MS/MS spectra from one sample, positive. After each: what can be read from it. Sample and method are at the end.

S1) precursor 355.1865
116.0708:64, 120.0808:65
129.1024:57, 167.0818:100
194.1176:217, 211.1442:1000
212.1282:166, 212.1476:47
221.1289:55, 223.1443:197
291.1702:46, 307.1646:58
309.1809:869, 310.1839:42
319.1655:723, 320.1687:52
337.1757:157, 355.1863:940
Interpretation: Tentatively CC(C)CC1C(=O)N2CCCC2C2(O)OC(C(=O)O)(C(C)C)C(=O)N12 or a related isomer (C17H26N2O6, [M+H]+). Estimated probability 0.50. Elutes at 2.5 min.
Ranked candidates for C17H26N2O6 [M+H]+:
CC(C)CC1C(=O)N2CCCC2C2(O)OC(C(=O)O)(C(C)C)C(=O)N12 0.27
something else 0.73
Annotated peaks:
355.1863 precursor
337.1757 C17H25N2O5+ (H2O lost)
319.1655 C17H23N2O4+ (2 H2O lost)
309.1809 C16H25N2O4+ (CH2O2 lost)
307.1646 C16H23N2O4+ (CH4O2 lost)
291.1702 C16H23N2O3+ (CH2O2 + H2O lost)
223.1443 C12H19N2O2+
221.1289 C12H17N2O2+
212.1282 C11H18NO3+
211.1442 C11H19N2O2+
194.1176 C11H16NO2+
167.0818 C8H11N2O2+
129.1024 C6H13N2O+
116.0708 C5H10NO2+

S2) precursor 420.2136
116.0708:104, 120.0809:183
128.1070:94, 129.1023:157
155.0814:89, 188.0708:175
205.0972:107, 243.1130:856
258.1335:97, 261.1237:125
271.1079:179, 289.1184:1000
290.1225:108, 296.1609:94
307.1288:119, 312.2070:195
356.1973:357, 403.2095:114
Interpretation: Tentative composition C21H30N3O6+. This scan alone may not settle the call. Estimated probability 0.84. Elutes at 2.5 min.
Annotated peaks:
403.2095 C21H29N3O5+•
356.1973 C20H26N3O3+ (CH2O2 + H2O lost)
312.2070 C19H26N3O+
307.1288 C15H19N2O5+
296.1609 C14H22N3O4+
289.1184 C15H17N2O4+
271.1079 C15H15N2O3+
261.1237 C14H17N2O3+
258.1335 C12H20NO5+
243.1130 C14H15N2O2+
205.0972 C11H13N2O2+
188.0708 C11H10NO2+
155.0814 C7H11N2O2+
129.1023 C6H13N2O+
128.1070 C7H14NO+
116.0708 C5H10NO2+

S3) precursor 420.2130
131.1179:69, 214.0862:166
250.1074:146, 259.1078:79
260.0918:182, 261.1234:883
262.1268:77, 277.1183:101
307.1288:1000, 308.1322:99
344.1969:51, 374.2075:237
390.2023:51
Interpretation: Tentative composition C21H30N3O6+. Estimated probability 0.89. Elutes at 2.6 min.
Annotated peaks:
390.2023 C20H28N3O5+ (CH2O lost)
374.2075 C20H28N3O4+ (CH2O2 lost)
344.1969 C19H26N3O3+ (C2H4O3 lost)
307.1288 C15H19N2O5+
277.1183 C14H17N2O4+
261.1234 C14H17N2O3+
260.0918 C14H14NO4+
259.1078 C14H15N2O3+
250.1074 C13H16NO4+
214.0862 C13H12NO2+
131.1179 C6H15N2O+

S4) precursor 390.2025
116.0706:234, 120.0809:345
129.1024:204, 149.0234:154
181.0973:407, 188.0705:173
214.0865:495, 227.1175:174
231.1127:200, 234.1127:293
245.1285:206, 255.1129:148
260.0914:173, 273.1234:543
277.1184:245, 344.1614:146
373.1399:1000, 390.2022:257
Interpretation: Tentative composition C20H28N3O5+. Estimated probability 0.60. Elutes at 2.7 min.
Annotated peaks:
390.2022 precursor
344.1614 C18H22N3O4+ (C2H6O lost)
277.1184 C14H17N2O4+
273.1234 C15H17N2O3+
260.0914 C14H14NO4+
255.1129 C15H15N2O2+
245.1285 C14H17N2O2+
234.1127 C13H16NO3+
231.1127 C13H15N2O2+
227.1175 C14H15N2O+
214.0865 C13H12NO2+
188.0705 C11H10NO2+
181.0973 C9H13N2O2+
149.0234 C8H5O3+
129.1024 C6H13N2O+
116.0706 C5H10NO2+

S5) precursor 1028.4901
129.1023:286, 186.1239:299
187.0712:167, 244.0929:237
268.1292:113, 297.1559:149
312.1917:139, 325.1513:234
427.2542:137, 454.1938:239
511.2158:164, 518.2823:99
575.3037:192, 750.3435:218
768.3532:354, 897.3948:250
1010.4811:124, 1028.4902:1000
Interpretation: Mass differences fit H2O to 1010.4811. Small ions: 129.1023 C6H13N2O+. No formula scored well. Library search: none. Elutes at 2.7 min.

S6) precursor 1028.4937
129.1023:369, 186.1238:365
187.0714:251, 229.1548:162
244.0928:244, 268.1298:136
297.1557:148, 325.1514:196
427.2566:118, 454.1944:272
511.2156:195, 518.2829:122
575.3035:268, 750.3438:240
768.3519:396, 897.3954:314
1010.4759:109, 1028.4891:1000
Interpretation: Small ions: 129.1023 C6H13N2O+. No formula scored well. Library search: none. Elutes at 2.7 min.

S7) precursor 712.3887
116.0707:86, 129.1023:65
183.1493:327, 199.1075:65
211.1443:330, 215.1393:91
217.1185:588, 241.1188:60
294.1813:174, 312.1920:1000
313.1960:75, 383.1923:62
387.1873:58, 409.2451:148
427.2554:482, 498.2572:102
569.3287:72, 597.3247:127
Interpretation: Tentative composition C32H54N7O11+. Estimated probability 0.59. Elutes at 2.7 min.
Annotated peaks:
569.3287 C26H45N6O8+
498.2572 C22H36N5O8+
294.1813 C15H24N3O3+
215.1393 C10H19N2O3+
211.1443 C11H19N2O2+
199.1075 C9H15N2O3+
183.1493 C10H19N2O+
129.1023 C6H13N2O+
116.0707 C5H10NO2+

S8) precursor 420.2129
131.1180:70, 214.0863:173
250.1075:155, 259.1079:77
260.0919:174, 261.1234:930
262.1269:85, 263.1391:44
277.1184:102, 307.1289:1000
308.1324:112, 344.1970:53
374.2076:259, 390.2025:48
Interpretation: Tentative composition C21H30N3O6+. Estimated probability 0.89. Elutes at 2.8 min.
Annotated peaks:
390.2025 C20H28N3O5+ (CH2O lost)
374.2076 C20H28N3O4+ (CH2O2 lost)
344.1970 C19H26N3O3+ (C2H4O3 lost)
307.1289 C15H19N2O5+
277.1184 C14H17N2O4+
263.1391 C14H19N2O3+
261.1234 C14H17N2O3+
260.0919 C14H14NO4+
259.1079 C14H15N2O3+
250.1075 C13H16NO4+
214.0863 C13H12NO2+
131.1180 C6H15N2O+

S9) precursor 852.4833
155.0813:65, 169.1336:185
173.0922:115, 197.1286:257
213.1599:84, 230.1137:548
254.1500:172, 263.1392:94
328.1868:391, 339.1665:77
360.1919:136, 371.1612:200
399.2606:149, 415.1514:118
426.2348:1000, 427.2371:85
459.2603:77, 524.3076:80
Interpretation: Tentative composition C39H66N9O12+. Estimated probability 0.53. Elutes at 2.8 min.
Annotated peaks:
263.1392 C14H19N2O3+
254.1500 C12H20N3O3+
213.1599 C11H21N2O2+
197.1286 C10H17N2O2+
173.0922 C7H13N2O3+
169.1336 C9H17N2O+
155.0813 C7H11N2O2+

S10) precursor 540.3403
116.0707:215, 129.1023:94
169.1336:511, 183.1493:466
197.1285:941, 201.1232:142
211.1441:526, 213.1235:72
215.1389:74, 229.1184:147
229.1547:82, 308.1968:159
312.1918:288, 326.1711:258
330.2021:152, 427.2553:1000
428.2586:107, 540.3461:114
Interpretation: Tentative composition C26H46N5O7+. Estimated probability 0.59. Elutes at 2.8 min.
Ranked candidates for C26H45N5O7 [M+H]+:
CCC(C)C(N)C(=O)N1CCCC1C(=O)N1CCCC1C(=O)NC(C(=O)NC(C(=O)O)C(C)O)C(C)CC (in silico) 0.11
something else 0.89
Annotated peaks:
427.2553 C20H35N4O6+
330.2021 C15H28N3O5+
326.1711 C15H24N3O5+
312.1918 C15H26N3O4+
308.1968 C16H26N3O3+
229.1547 C11H21N2O3+
229.1184 C10H17N2O4+
215.1389 C10H19N2O3+
213.1235 C10H17N2O3+
211.1441 C11H19N2O2+
201.1232 C9H17N2O3+
197.1285 C10H17N2O2+
183.1493 C10H19N2O+
169.1336 C9H17N2O+
129.1023 C6H13N2O+
116.0707 C5H10NO2+

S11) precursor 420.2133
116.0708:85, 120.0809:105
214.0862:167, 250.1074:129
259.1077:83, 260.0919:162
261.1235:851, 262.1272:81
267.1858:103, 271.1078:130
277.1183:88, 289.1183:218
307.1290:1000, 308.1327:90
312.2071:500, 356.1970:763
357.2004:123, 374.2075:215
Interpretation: Tentative composition C21H30N3O6+. Estimated probability 0.89. Elutes at 2.9 min.
Annotated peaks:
374.2075 C20H28N3O4+ (CH2O2 lost)
356.1970 C20H26N3O3+ (CH2O2 + H2O lost)
312.2071 C19H26N3O+
307.1290 C15H19N2O5+
289.1183 C15H17N2O4+
277.1183 C14H17N2O4+
271.1078 C15H15N2O3+
267.1858 C18H23N2+
261.1235 C14H17N2O3+
260.0919 C14H14NO4+
259.1077 C14H15N2O3+
250.1074 C13H16NO4+
214.0862 C13H12NO2+
116.0708 C5H10NO2+

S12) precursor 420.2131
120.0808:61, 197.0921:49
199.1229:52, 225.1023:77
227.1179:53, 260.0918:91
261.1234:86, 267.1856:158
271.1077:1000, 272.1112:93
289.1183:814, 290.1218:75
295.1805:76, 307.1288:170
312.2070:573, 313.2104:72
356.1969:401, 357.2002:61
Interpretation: Ion C21H30N3O6+, likely [M+H]+ of C21H29N3O6; structure open. Estimated probability 0.83. Elutes at 3.0 min.
Annotated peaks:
356.1969 C20H26N3O3+ (CH2O2 + H2O lost)
312.2070 C19H26N3O+
307.1288 C15H19N2O5+
295.1805 C19H23N2O+
289.1183 C15H17N2O4+
271.1077 C15H15N2O3+
267.1856 C18H23N2+
261.1234 C14H17N2O3+
260.0918 C14H14NO4+
227.1179 C14H15N2O+
225.1023 C14H13N2O+
199.1229 C13H15N2+
197.0921 C9H13N2O3+

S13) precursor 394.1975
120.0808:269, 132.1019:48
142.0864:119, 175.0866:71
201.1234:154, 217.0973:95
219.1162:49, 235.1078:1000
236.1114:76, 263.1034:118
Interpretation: Ion C19H28N3O6+, likely [M+H]+ of C19H27N3O6; structure open. Estimated probability 0.96. Elutes at 3.0 min.
Ranked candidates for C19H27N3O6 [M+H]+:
Asp-Phe-Leu, CC(C)CC(NC(=O)C(Cc1ccccc1)NC(=O)C(N)CC(=O)O)C(=O)O 0.11
Asp-Phe-Ile, CCC(C)C(NC(=O)C(Cc1ccccc1)NC(=O)C(N)CC(=O)O)C(=O)O 0.08
something else 0.81
Annotated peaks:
263.1034 C13H15N2O4+
235.1078 C12H15N2O3+
219.1162 C17H15+
217.0973 C12H13N2O2+
201.1234 C9H17N2O3+
175.0866 C10H11N2O+
142.0864 C7H12NO2+
132.1019 C6H14NO2+

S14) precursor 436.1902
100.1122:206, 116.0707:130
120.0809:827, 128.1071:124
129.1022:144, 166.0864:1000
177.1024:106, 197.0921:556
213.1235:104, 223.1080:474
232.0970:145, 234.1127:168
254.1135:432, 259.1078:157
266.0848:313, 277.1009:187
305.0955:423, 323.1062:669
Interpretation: Tentative composition C21H30N3O5S+. Estimated probability 0.63. Elutes at 3.0 min.
Annotated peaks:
323.1062 C15H19N2O4S+
305.0955 C15H17N2O3S+
277.1009 C14H17N2O2S+
266.0848 C13H16NO3S+
259.1078 C14H15N2O3+
254.1135 C11H16N3O4+
234.1127 C13H16NO3+
232.0970 C13H14NO3+
223.1080 C11H15N2O3+
213.1235 C10H17N2O3+
197.0921 C9H13N2O3+
177.1024 C10H13N2O+
166.0864 C9H12NO2+
129.1022 C6H13N2O+
128.1071 C7H14NO+
116.0707 C5H10NO2+
100.1122 C6H14N+

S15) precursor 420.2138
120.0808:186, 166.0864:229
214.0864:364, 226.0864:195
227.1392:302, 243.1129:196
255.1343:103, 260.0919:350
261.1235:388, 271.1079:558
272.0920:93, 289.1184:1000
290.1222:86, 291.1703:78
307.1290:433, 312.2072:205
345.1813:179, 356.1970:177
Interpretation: Ion C21H30N3O6+, likely [M+H]+ of C21H29N3O6; structure open. Estimated probability 0.84. Elutes at 3.1 min.
Annotated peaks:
356.1970 C20H26N3O3+ (CH2O2 + H2O lost)
345.1813 C19H25N2O4+ (C2H5NO2 lost)
312.2072 C19H26N3O+
307.1290 C15H19N2O5+
291.1703 C16H23N2O3+
289.1184 C15H17N2O4+
272.0920 C15H14NO4+
271.1079 C15H15N2O3+
261.1235 C14H17N2O3+
260.0919 C14H14NO4+
255.1343 C12H19N2O4+
243.1129 C14H15N2O2+
227.1392 C11H19N2O3+
226.0864 C14H12NO2+
214.0864 C13H12NO2+
166.0864 C9H12NO2+

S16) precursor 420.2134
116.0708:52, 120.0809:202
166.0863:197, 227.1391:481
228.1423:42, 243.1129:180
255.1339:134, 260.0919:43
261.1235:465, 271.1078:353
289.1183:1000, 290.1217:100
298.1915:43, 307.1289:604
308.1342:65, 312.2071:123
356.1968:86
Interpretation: Ion C21H30N3O6+, likely [M+H]+ of C21H29N3O6; structure open. Estimated probability 0.84. Elutes at 3.2 min.
Annotated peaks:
356.1968 C20H26N3O3+ (CH2O2 + H2O lost)
312.2071 C19H26N3O+
307.1289 C15H19N2O5+
298.1915 C18H24N3O+
289.1183 C15H17N2O4+
271.1078 C15H15N2O3+
261.1235 C14H17N2O3+
260.0919 C14H14NO4+
255.1339 C12H19N2O4+
243.1129 C14H15N2O2+
227.1391 C11H19N2O3+
166.0863 C9H12NO2+
116.0708 C5H10NO2+

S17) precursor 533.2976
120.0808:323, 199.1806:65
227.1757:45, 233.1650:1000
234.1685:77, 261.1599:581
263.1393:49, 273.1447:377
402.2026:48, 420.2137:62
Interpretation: Ion C27H41N4O7+, likely [M+H]+ of C27H40N4O7; structure open. Estimated probability 0.72. Elutes at 3.3 min.
Annotated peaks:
420.2137 C21H30N3O6+
402.2026 C21H28N3O5+
273.1447 C12H21N2O5+
263.1393 C14H19N2O3+
261.1599 C15H21N2O2+
233.1650 C14H21N2O+
227.1757 C12H23N2O2+
199.1806 C11H23N2O+

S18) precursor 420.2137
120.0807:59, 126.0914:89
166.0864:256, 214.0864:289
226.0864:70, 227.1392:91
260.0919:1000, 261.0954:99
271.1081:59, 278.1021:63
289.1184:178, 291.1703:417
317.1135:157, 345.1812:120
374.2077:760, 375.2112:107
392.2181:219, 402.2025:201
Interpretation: Tentative composition C21H30N3O6+. Estimated probability 0.78. Elutes at 3.4 min.
Annotated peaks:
402.2025 C21H28N3O5+ (H2O lost)
392.2181 C20H30N3O5+ (CO lost)
374.2077 C20H28N3O4+ (CH2O2 lost)
345.1812 C19H25N2O4+ (C2H5NO2 lost)
317.1135 C16H17N2O5+
291.1703 C16H23N2O3+
289.1184 C15H17N2O4+
278.1021 C14H16NO5+
271.1081 C15H15N2O3+
260.0919 C14H14NO4+
227.1392 C11H19N2O3+
226.0864 C14H12NO2+
214.0864 C13H12NO2+
166.0864 C9H12NO2+
126.0914 C7H12NO+

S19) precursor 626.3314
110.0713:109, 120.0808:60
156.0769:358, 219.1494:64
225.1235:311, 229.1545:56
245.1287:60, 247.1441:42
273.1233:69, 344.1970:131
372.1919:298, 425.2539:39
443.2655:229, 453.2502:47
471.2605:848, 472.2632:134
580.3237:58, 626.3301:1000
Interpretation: Tentative composition C31H44N7O7+. Estimated probability 0.88. Elutes at 3.4 min.
Annotated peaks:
626.3301 precursor
580.3237 C30H42N7O5+ (CH2O2 lost)
471.2605 C25H35N4O5+
453.2502 C25H33N4O4+
443.2655 C24H35N4O4+
344.1970 C19H26N3O3+
273.1233 C15H17N2O3+
247.1441 C14H19N2O2+
245.1287 C14H17N2O2+
229.1545 C11H21N2O3+
225.1235 C11H17N2O3+
219.1494 C13H19N2O+
156.0769 C6H10N3O2+
110.0713 C5H8N3+

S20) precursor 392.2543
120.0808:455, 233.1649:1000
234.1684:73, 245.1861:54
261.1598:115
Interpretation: Tentatively Phe-Leu-Leu, CC(C)CC(NC(=O)C(CC(C)C)NC(=O)C(N)Cc1ccccc1)C(=O)O or a related isomer (C21H33N3O4, [M+H]+). Likely class: Polypeptides. Estimated probability 0.53. Elutes at 3.4 min.
Ranked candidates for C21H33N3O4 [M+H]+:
Phe-Leu-Leu, CC(C)CC(NC(=O)C(CC(C)C)NC(=O)C(N)Cc1ccccc1)C(=O)O 0.34
Phe-Leu-Ile, CCC(C)C(NC(=O)C(CC(C)C)NC(=O)C(N)Cc1ccccc1)C(=O)O 0.14
Phe-Ile-Leu, CCC(C)C(NC(=O)C(N)Cc1ccccc1)C(=O)NC(CC(C)C)C(=O)O 0.08
Phe-Ile-Ile, CCC(C)C(NC(=O)C(NC(=O)C(N)Cc1ccccc1)C(C)CC)C(=O)O 0.05
something else 0.39
Annotated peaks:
261.1598 C15H21N2O2+
245.1861 C12H25N2O3+
233.1649 C14H21N2O+

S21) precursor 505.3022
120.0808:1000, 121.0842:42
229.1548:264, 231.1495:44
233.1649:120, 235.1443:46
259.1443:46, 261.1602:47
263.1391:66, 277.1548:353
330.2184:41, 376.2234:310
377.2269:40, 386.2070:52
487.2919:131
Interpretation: Tentative composition C26H41N4O6+. Estimated probability 0.72. Elutes at 3.5 min.
Annotated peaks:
487.2919 C26H39N4O5+ (H2O lost)
386.2070 C21H28N3O4+
376.2234 C20H30N3O4+
330.2184 C19H28N3O2+
277.1548 C15H21N2O3+
263.1391 C14H19N2O3+
261.1602 C15H21N2O2+
259.1443 C15H19N2O2+
235.1443 C13H19N2O2+
233.1649 C14H21N2O+
231.1495 C14H19N2O+
229.1548 C11H21N2O3+

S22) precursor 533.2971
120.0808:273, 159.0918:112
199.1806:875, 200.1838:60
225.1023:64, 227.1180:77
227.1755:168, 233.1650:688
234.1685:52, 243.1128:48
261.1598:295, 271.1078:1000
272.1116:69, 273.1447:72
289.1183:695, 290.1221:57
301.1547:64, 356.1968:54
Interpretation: Tentative composition C27H41N4O7+. Estimated probability 0.80. Elutes at 3.5 min.
Annotated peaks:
356.1968 C20H26N3O3+
301.1547 C17H21N2O3+
289.1183 C15H17N2O4+
273.1447 C12H21N2O5+
271.1078 C15H15N2O3+
261.1598 C15H21N2O2+
243.1128 C14H15N2O2+
233.1650 C14H21N2O+
227.1755 C12H23N2O2+
227.1180 C14H15N2O+
225.1023 C14H13N2O+
199.1806 C11H23N2O+
159.0918 C10H11N2+

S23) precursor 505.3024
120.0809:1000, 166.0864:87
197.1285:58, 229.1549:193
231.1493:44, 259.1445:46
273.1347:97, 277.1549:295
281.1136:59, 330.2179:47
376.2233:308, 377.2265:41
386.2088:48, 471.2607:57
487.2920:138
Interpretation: Tentative composition C26H41N4O6+. Estimated probability 0.72. Elutes at 3.6 min.
Annotated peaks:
487.2920 C26H39N4O5+ (H2O lost)
471.2607 C25H35N4O5+ (CH6O lost)
376.2233 C20H30N3O4+
330.2179 C19H28N3O2+
281.1136 C13H17N2O5+
277.1549 C15H21N2O3+
259.1445 C15H19N2O2+
231.1493 C14H19N2O+
229.1549 C11H21N2O3+
197.1285 C10H17N2O2+
166.0864 C9H12NO2+

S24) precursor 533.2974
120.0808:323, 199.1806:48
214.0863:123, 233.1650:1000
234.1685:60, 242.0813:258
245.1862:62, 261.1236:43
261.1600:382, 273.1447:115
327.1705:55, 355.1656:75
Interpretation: Ion C27H41N4O7+, likely [M+H]+ of C27H40N4O7; structure open. Estimated probability 0.73. Elutes at 3.6 min.
Annotated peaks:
355.1656 C20H23N2O4+
327.1705 C19H23N2O3+
273.1447 C12H21N2O5+
261.1600 C15H21N2O2+
261.1236 C14H17N2O3+
245.1862 C12H25N2O3+
242.0813 C14H12NO3+
233.1650 C14H21N2O+
214.0863 C13H12NO2+
199.1806 C11H23N2O+

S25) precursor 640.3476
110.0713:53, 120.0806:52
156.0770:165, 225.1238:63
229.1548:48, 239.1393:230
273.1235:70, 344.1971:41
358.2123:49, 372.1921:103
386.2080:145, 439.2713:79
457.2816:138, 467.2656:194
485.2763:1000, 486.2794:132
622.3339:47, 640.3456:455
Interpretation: Ion C32H46N7O7+, likely [M+H]+ of C32H45N7O7; structure open. Estimated probability 0.78. Elutes at 3.6 min.
Annotated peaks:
640.3456 precursor
622.3339 C32H44N7O6+ (H2O lost)
485.2763 C26H37N4O5+
467.2656 C26H35N4O4+
457.2816 C25H37N4O4+
358.2123 C20H28N3O3+
344.1971 C19H26N3O3+
273.1235 C15H17N2O3+
239.1393 C12H19N2O3+
229.1548 C11H21N2O3+
225.1238 C11H17N2O3+
156.0770 C6H10N3O2+
110.0713 C5H8N3+

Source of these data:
Organism or sample type: Streptomyces sp.
Instrument: Q Exactive
Preparation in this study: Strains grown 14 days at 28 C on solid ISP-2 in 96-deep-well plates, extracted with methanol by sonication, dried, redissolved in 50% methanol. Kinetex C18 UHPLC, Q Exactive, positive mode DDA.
Run details: method: C18 reversed phase, positive mode DDA, Q Exactive; medium: ISP-2 agar; extract: methanol; time: 14 days; material: culture extract
Title: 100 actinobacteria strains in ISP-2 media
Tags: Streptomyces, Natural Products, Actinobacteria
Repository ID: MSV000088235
